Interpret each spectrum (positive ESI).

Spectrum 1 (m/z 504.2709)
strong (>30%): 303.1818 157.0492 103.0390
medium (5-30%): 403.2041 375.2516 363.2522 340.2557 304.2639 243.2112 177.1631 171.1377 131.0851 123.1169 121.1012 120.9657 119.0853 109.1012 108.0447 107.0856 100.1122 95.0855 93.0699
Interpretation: Mass differences fit C2H8NO4P to 363.2522. Fragments with one fitting formula: 131.0851 C10H11+, 123.1169 C9H15+, 121.1012 C9H13+, 119.0853 C9H11+, 109.1012 C8H13+, 108.0447 C6H6NO+, 107.0856 C8H11+, 103.0390 C4H7O3+, 100.1122 C6H14N+, 95.0855 C7H11+, 93.0699 C7H9+. Formula candidates: C24H43NO8P+ 0.34. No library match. Eluted at 1006 s.

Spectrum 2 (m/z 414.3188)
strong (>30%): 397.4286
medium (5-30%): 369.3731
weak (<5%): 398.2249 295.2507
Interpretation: Best ion formula, uncertain: C23H44NO5+. A better scan would help confirm this. Some main peaks are unassigned, so the spectrum may be mixed. Eluted at 1078 s.

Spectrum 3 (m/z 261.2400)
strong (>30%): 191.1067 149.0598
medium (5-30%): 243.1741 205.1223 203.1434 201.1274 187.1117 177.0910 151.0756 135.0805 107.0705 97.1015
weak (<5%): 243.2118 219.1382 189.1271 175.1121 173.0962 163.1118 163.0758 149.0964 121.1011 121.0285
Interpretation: No formula scored well. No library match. Eluted at 1124 s.

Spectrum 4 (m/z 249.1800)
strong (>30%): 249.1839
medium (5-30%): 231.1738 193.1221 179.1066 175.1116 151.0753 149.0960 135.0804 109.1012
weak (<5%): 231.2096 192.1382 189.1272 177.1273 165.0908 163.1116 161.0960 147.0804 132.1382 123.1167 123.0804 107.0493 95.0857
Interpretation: Fragments with one fitting formula: 132.1382 C7H18NO+. No formula scored well. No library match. Eluted at 1304 s.

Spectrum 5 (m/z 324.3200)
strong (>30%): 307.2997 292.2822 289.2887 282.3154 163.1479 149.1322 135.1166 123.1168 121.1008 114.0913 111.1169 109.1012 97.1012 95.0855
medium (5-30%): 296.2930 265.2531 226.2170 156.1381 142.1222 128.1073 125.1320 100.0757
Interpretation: Fragments with one fitting formula: 123.1168 C9H15+, 121.1008 C9H13+, 111.1169 C8H15+, 109.1012 C8H13+, 97.1012 C7H13+, 95.0855 C7H11+. No formula scored well. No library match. Eluted at 1310 s.

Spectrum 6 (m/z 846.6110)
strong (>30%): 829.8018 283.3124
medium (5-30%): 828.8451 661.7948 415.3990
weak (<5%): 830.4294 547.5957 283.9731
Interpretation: Best ion formula, uncertain: C42H88NO15+. A better scan would help confirm this. Some main peaks are unassigned, so the spectrum may be mixed. Eluted at 1406 s.

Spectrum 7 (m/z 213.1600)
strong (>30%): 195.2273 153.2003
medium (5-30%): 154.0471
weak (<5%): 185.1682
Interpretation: The ion is C11H21N2O2+. A better scan would help confirm this. Some main peaks are unassigned, so the spectrum may be mixed. Eluted at 1424 s.

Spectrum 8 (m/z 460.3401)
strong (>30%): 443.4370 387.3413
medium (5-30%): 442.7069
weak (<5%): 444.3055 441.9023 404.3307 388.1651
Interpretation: The ion is C28H46NO4+. A better scan would help confirm this. Some main peaks are unassigned, so the spectrum may be mixed. Eluted at 1540 s.

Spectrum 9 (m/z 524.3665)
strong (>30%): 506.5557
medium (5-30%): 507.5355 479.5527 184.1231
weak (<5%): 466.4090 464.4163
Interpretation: The ion is C26H55NO7P+. A better scan would help confirm this. Some main peaks are unassigned, so the spectrum may be mixed. Eluted at 1549 s.

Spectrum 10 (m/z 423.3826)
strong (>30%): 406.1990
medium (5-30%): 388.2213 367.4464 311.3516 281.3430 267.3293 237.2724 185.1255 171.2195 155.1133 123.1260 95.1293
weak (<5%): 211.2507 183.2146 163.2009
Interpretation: The ion is C27H51O3+. A better scan would help confirm this. Some main peaks are unassigned, so the spectrum may be mixed. Eluted at 1561 s.

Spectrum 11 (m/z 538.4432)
strong (>30%): 538.4432 [precursor]
medium (5-30%): 491.4427 426.3186 [C22H45NNaO5+]
weak (<5%): 520.4332 [C30H59NNaO4+] 478.8653 419.8525 417.3700 [C26H50NaO2+] 417.0348 408.3083 [C22H43NNaO4+] 379.3177 [C22H44NaO3+] 377.3378 [C23H46NaO2+] 360.8395 351.3232 [C21H44NaO2+] 322.9146 314.1933 [C14H29NNaO5+] 305.2444 [C18H34NaO2+] 304.9041 301.0587 299.0614 283.0484 281.0513 149.0448 [C5H9O5+]
Interpretation: Best ion formula, uncertain: C30H61NNaO5+. Eluted at 1597 s.

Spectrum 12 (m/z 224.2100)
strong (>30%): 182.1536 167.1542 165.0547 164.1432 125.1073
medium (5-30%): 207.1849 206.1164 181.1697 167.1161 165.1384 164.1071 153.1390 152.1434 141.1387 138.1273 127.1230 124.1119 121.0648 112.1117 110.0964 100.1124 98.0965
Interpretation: Mass differences fit NH3 to 207.1849. Fragments with one fitting formula: 165.1384 C10H17N2+, 164.1432 C11H18N+, 138.1273 C9H16N+, 124.1119 C8H14N+, 112.1117 C7H14N+, 100.1124 C6H14N+. No formula scored well. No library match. Eluted at 1641 s.

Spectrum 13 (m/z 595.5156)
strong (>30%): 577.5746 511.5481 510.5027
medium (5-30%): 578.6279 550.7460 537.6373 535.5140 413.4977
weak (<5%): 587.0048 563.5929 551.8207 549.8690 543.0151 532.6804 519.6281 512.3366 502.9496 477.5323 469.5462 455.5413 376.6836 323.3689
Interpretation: Reads as inorganic or metal-containing ion. Eluted at 1663 s.

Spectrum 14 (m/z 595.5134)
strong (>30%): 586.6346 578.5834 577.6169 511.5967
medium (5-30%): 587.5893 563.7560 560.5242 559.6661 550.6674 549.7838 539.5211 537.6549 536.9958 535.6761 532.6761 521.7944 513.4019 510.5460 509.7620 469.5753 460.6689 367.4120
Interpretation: Reads as inorganic or metal-containing ion. Eluted at 1765 s.

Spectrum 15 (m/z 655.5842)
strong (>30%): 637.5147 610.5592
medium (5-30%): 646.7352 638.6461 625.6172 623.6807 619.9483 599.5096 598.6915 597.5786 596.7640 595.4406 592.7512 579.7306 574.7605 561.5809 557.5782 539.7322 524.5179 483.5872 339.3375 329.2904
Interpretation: Reads as inorganic or metal-containing ion. Eluted at 1803 s.

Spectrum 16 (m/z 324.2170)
strong (>30%): 306.2852 137.1319 [C10H17+] 123.1169 [C9H15+] 111.1174 [C8H15+] 109.1011 [C8H13+] 97.1014 [C7H13+] 95.0857 [C7H11+]
medium (5-30%): 306.1713 165.1635 [C12H21+] 127.0751 [C7H11O2+]
Interpretation: Best ion formula, uncertain: C18H30NO4+. A better scan would help confirm this. Eluted at 1970 s.

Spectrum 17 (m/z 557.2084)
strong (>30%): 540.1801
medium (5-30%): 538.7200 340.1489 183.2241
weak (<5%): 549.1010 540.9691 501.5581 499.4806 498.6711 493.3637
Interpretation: Formula candidates: C23H33N4O12+ 0.33; C24H37N4O7S2+ 0.09. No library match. Eluted at 1992 s.

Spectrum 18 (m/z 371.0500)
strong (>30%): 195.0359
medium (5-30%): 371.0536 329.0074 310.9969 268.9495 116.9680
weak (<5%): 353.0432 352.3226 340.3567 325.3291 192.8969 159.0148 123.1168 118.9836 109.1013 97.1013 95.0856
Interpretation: Formula candidates: C15H16FN2O4S2+ 0.33. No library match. Eluted at 2016 s.

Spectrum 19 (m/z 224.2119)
strong (>30%): 224.2135 [precursor] 182.1537 167.1541 [C10H19N2+] 165.0545 164.1434 [C11H18N+] 125.1074 [C7H13N2+]
medium (5-30%): 207.1859 [C13H23N2+] 206.1166 182.1179 181.1695 [C11H21N2+] 165.1379 [C10H17N2+] 164.1069 153.1382 [C9H17N2+] 152.1436 [C10H18N+] 138.1277 [C9H16N+] 127.1227 [C7H15N2+] 124.1122 [C8H14N+] 121.0647 112.1121 [C7H14N+] 110.0961 [C7H12N+] 100.1122 [C6H14N+] 98.0964 [C6H12N+]
Interpretation: Ion C13H26N3+, likely [M+H]+ of C13H25N3; structure open. Eluted at 2017 s.
Possible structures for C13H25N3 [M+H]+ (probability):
- CC(C)C1N2CC3(C)CN1CC(C)(C2)C3N (0.11)
- none of these (0.89)

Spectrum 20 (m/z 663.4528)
strong (>30%): 551.3279 [C34H48O4P+] 495.2649 [C30H40O4P+]
medium (5-30%): 607.3911 [C38H56O4P+] 439.2032 [C26H32O4P+]
weak (<5%): 663.4487 [precursor]
Interpretation: Likely Tris(2,4-di-tert-butylphenyl)phosphate, CC(C)(C)c1ccc(OP(=O)(Oc2ccc(C(C)(C)C)cc2C(C)(C)C)Oc2ccc(C(C)(C)C)cc2C(C)(C)C)c(C(C)(C)C)c1 (C42H63O4P, [M+H]+). Class: Organic phosphoric acids and derivatives. Eluted at 2026 s.
Possible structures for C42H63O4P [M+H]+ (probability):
- Tris(2,4-di-tert-butylphenyl)phosphate, CC(C)(C)c1ccc(OP(=O)(Oc2ccc(C(C)(C)C)cc2C(C)(C)C)Oc2ccc(C(C)(C)C)cc2C(C)(C)C)c(C(C)(C)C)c1 (0.80)
- tris(3,5-ditert-butylphenyl) phosphate, CC(C)(C)c1cc(OP(=O)(Oc2cc(C(C)(C)C)cc(C(C)(C)C)c2)Oc2cc(C(C)(C)C)cc(C(C)(C)C)c2)cc(C(C)(C)C)c1 (0.04)
- none of these (0.16)

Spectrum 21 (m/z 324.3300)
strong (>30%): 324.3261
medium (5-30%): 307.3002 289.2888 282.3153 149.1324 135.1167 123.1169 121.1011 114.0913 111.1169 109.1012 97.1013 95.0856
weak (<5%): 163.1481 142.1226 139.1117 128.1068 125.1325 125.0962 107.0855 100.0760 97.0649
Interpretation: Fragments with one fitting formula: 123.1169 C9H15+, 121.1011 C9H13+, 111.1169 C8H15+, 109.1012 C8H13+, 107.0855 C8H11+, 100.0760 C5H10NO+, 97.1013 C7H13+, 97.0649 C6H9O+, 95.0856 C7H11+. No formula scored well. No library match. Eluted at 2115 s.

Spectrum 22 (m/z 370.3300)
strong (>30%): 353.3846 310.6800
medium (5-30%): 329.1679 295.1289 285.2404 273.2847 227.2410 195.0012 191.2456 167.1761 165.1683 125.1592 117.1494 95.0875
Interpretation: The ion is C22H44NO3+. A better scan would help confirm this. Some main peaks are unassigned, so the spectrum may be mixed. Eluted at 2158 s.

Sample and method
Organism or sample type: Homo sapiens
Acquired on: LTQ Orbitrap Velos
Preparation in this study: MPLEx chloroform/methanol extraction of cell monolayers; lipid (organic) phase analysed by LC-MS/MS on an LTQ Orbitrap Velos, positive mode, HSS T3 column.
Material: primary human airway epithelial cells
Method: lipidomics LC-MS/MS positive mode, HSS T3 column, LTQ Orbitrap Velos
Time: 12 h
Treatment: icMERS-CoV infection
Dataset: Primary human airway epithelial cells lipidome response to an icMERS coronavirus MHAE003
